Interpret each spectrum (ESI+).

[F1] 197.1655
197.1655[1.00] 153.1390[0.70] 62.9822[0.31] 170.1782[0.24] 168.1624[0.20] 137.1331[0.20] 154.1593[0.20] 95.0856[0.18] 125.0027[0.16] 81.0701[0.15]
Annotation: Best ion formula, uncertain: C11H21N2O+. (p = 0.66). Retention time: 3.8 min.
Candidates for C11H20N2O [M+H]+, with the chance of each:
- CC(C)=CCCC(C)=CCNC(N)=O (in silico), p=0.10
- none of these, p=0.90
Fragment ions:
- m/z 81.0701 C6H9+
- m/z 95.0856 C7H11+
- m/z 137.1331 C10H17+
- m/z 153.1390 C9H17N2+
- m/z 154.1593 C10H20N+
- m/z 197.1655 precursor

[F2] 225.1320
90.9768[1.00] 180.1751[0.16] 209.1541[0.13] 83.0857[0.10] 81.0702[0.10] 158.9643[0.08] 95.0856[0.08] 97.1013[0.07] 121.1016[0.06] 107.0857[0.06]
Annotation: Best ion formula, uncertain: C12H18NO3+. The selected precursor is its M+1 isotope peak. Retention time: 3.8 min.

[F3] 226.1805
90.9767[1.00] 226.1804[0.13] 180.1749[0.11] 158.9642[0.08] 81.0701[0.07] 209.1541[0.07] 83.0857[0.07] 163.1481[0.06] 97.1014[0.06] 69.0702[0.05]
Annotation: Best ion formula, uncertain: C13H24NO2+. Some main peaks are unassigned, so the spectrum may be mixed. Retention time: 3.8 min.

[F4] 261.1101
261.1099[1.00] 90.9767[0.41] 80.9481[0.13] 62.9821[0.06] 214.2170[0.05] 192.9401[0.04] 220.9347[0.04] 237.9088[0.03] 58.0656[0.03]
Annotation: Ion formula C13H18NaO4+; adduct and structure open. This ion alone may not settle the call. Retention time: 3.8 min.

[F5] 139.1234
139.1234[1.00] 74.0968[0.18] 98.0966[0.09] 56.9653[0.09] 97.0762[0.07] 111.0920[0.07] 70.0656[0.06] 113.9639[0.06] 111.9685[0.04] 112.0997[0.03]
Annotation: Best ion formula, uncertain: C8H15N2+. The call may need more than this one scan. (p = 0.83). Retention time: 3.9 min.
Fragment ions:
- m/z 70.0656 C4H8N+
- m/z 74.0968 C4H12N+
- m/z 97.0762 C5H9N2+
- m/z 98.0966 C6H12N+
- m/z 111.0920 C6H11N2+
- m/z 139.1234 precursor

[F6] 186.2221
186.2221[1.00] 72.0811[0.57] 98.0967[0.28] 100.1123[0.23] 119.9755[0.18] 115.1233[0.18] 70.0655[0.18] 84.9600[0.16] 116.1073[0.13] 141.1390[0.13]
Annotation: Best ion formula, uncertain: C12H28N+. Retention time: 3.9 min.

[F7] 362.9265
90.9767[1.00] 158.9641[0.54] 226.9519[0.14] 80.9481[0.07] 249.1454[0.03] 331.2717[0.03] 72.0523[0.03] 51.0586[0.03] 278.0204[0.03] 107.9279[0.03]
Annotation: Reads as salt cluster ion (C5H5O10Na6+). (p = 0.94). Retention time: 4.0 min.

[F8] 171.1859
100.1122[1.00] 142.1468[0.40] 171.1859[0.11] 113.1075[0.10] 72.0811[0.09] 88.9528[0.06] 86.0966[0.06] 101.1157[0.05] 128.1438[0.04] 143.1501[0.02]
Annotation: Ion C10H23N2+, likely [M+H]+ of C10H22N2; structure open. (p = 0.88). Retention time: 4.1 min.
Candidates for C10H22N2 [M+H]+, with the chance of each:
- N,N,N',N'-tetraethylethene-1,2-diamine, CCN(C=CN(CC)CC)CC, p=0.17
- none of these, p=0.83
Fragment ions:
- m/z 72.0811 C4H10N+
- m/z 86.0966 C5H12N+
- m/z 100.1122 C6H14N+
- m/z 113.1075 C6H13N2+
- m/z 171.1859 precursor

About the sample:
Instrument: Q Exactive
Run type: blank
Dataset: U19 T1000 Serum Untargeted Metabolomics
